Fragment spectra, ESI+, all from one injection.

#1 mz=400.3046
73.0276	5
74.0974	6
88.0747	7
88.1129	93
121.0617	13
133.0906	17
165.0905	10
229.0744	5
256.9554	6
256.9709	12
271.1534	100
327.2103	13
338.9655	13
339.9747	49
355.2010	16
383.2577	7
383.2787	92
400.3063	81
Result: Ion formula probably C22H42NO5+. This scan alone may not settle the call. Retention 61 s.
Fragment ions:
- 73.0276 = C3H5O2+
- 165.0905 = C10H13O2+
- 271.1534 = C14H23O5+
- 383.2787 = C22H39O5+
- 400.3063 = C22H42NO5+ (precursor)

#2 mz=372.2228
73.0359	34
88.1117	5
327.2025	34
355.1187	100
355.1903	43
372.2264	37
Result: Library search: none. No confident formula. Losses from the precursor: CH3NO to 327.2025. Small ions: 88.1117 C5H14N+. Retention 44 s.

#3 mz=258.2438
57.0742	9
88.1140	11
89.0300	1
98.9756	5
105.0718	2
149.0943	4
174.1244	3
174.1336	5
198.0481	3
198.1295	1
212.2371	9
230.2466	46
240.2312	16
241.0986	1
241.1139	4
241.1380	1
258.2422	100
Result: Composition C15H32NO2+; not identified further. This scan alone may not settle the call. Retention 75 s.
Possible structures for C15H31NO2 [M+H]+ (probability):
- tradecamide, CN(C)C(=O)CCCCCCCCCCCCO: 22%
- 2-(methylamino)tetradec-4-ene-1,3-diol, CCCCCCCCCC=CC(O)C(CO)NC: 3%
- something else: 75%
Fragment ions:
- 212.2371 = C14H30N+
- 230.2466 = C14H32NO+
- 240.2312 = C15H30NO+
- 258.2422 = C15H32NO2+ (precursor)

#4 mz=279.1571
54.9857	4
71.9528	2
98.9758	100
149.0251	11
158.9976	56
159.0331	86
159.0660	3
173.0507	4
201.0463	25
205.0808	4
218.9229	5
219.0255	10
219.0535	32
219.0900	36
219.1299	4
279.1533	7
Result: Reads as calcium adduct ion (CaC10H27N2O4+). Retention 53 s.

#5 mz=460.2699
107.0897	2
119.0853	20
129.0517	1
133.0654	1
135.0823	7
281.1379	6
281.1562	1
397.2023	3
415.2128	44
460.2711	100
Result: Ion formula probably C26H38NO6+. Retention 37 s.
Fragment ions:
- 119.0853 = C9H11+
- 281.1379 = C15H21O5+
- 397.2023 = C24H29O5+
- 415.2128 = C24H31O6+
- 460.2711 = C26H38NO6+ (precursor)

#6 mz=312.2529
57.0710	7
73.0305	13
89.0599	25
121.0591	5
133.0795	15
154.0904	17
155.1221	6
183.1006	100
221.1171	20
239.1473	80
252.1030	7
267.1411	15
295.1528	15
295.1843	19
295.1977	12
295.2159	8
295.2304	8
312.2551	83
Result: [M+NH4]+ of C18H30O3; a weak lead is NP-40, CC(C)(C)CC(C)(C)c1ccc(OCCOCCO)cc1 or something close to it. Retention 76 s.

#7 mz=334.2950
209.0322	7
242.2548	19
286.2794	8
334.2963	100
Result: Ion formula probably C18H40NO4+. Another ion of the same compound would help confirm this. Retention 47 s.

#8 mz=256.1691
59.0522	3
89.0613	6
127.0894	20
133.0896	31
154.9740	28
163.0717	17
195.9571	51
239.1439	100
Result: Ion formula probably C17H22NO+. Retention 73 s.
Fragment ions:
- 239.1439 = C17H19O+

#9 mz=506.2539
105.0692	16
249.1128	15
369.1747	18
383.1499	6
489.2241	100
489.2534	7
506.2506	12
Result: Ion formula probably C30H36NO6+. Retention 86 s.
Fragment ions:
- 105.0692 = C8H9+
- 249.1128 = C14H17O4+
- 383.1499 = C22H23O6+
- 489.2241 = C30H33O6+
- 506.2506 = C30H36NO6+ (precursor)

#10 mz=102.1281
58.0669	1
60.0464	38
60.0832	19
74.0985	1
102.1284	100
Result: Ion formula probably C6H16N+. Retention 55 s.

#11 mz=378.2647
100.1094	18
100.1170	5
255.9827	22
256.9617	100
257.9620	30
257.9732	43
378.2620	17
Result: Ion formula probably C22H36NO4+. This scan alone may not settle the call. Much of the strong signal is not assigned to this ion. Retention 69 s.

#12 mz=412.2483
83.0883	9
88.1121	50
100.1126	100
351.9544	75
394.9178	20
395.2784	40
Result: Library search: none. No confident formula. Small ions: 100.1126 C6H14N+, 88.1121 C5H14N+. Retention 50 s.

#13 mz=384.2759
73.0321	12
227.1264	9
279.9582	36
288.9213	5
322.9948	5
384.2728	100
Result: Ion formula probably C21H38NO5+. This scan alone may not settle the call. Retention 58 s.

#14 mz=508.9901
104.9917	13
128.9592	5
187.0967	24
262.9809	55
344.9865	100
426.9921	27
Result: Reads as inorganic or metal-containing ion. Retention 25 s.

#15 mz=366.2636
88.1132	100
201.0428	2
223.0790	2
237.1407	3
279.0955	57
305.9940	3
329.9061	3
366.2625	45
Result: Ion formula probably C21H36NO4+. This scan alone may not settle the call. Retention 65 s.
Fragment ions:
- 88.1132 = C5H14N+
- 366.2625 = C21H36NO4+ (precursor)

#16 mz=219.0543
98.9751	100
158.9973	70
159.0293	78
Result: Reads as metal adduct ion. Retention 77 s.

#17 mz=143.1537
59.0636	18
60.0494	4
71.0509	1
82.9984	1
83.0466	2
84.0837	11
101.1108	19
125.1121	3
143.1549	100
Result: Composition C8H19N2+; not identified further. This scan alone may not settle the call. Retention 72 s.

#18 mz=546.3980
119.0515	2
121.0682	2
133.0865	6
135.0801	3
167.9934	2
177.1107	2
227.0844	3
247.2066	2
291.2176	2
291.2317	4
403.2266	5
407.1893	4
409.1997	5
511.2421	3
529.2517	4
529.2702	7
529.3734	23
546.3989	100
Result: Ion C29H56NO8+, likely [M+NH4]+ of C29H52O8; structure open. This scan alone may not settle the call. Retention 84 s.
Possible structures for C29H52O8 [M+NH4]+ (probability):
- CCCCCCCCCc1ccc(OCCOCCOCCOCCOCCOCCOCCO)cc1: 30%
- CCCCCCC(C)(C)c1ccc(OCCOCCOCCOCCOCCOCCOCCO)cc1: 24%
- CC(C)CCCCCCc1ccc(OCCOCCOCCOCCOCCOCCOCCO)cc1: 4%
- something else: 42%
Fragment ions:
- 135.0801 = C9H11O+
- 247.2066 = C17H27O+
- 291.2176 = C15H31O5+
- 291.2317 = C19H31O2+
- 529.3734 = C29H53O8+
- 546.3989 = C29H56NO8+ (precursor)

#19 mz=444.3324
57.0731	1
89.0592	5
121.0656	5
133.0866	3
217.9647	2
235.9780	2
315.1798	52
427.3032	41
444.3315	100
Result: [M+NH4]+ of C24H42O6; a weak lead is CC(C)(C)CC(C)(C)c1ccc(OCCOCCOCCOCCOCCO)cc1 or something close to it. Class: Benzene and substituted derivatives. Retention 69 s.
Possible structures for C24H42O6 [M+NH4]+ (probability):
- CC(C)(C)CC(C)(C)c1ccc(OCCOCCOCCOCCOCCO)cc1: 44%
- something else: 56%
Fragment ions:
- 121.0656 = C8H9O+
- 315.1798 = C16H27O6+
- 427.3032 = C24H43O6+
- 444.3315 = C24H46NO6+ (precursor)

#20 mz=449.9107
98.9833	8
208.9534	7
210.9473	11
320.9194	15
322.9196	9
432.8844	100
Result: Reads as inorganic or metal-containing ion. Retention 48 s.

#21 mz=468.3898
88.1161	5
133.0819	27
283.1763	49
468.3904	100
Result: [M+NH4]+ of C24H50O7; a weak lead is Hexaethylene glycol monododecyl ether, CCCCCCCCCCCCOCCOCCOCCOCCOCCOCCO or something close to it. Class: Organooxygen compounds. Retention 65 s.
Possible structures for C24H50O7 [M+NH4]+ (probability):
- Hexaethylene glycol monododecyl ether, CCCCCCCCCCCCOCCOCCOCCOCCOCCOCCO: 55%
- something else: 45%
Fragment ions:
- 283.1763 = C12H27O7+
- 468.3904 = C24H54NO7+ (precursor)

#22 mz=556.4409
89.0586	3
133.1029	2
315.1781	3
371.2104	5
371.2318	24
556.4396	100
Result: Composition C28H62NO9+; not identified further. This scan alone may not settle the call. Retention 71 s.

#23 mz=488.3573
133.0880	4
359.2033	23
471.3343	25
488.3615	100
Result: Ion formula probably C26H50NO7+. Retention 74 s.
Fragment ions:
- 471.3343 = C26H47O7+
- 488.3615 = C26H50NO7+ (precursor)

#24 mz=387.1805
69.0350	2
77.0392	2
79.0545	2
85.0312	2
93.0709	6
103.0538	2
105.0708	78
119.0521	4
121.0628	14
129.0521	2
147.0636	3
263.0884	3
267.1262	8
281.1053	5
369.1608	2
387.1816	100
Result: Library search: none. No confident formula. Small ions: 105.0708 C8H9+, 93.0709 C7H9+. Retention 36 s.

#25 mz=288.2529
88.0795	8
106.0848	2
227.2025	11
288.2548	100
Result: Composition C16H34NO3+; not identified further. This scan alone may not settle the call. Retention 55 s.

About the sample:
Study design: Study of how chronic exercise training and an acute exercise session affect metabolic risk factors and adipose tissue in overweight adults. Adipose tissue was sampled before and one hour after a 1 h exercise session. Pooled plasma, lipid standards and experiment pools serve as controls.
This injection: material: lipid standards; run type: standard; method: QTOF positive mode
Data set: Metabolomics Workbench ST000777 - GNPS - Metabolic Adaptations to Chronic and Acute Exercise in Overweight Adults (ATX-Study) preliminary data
Keywords: Metabolomics Workbench, ST000777, MS analysis
Repository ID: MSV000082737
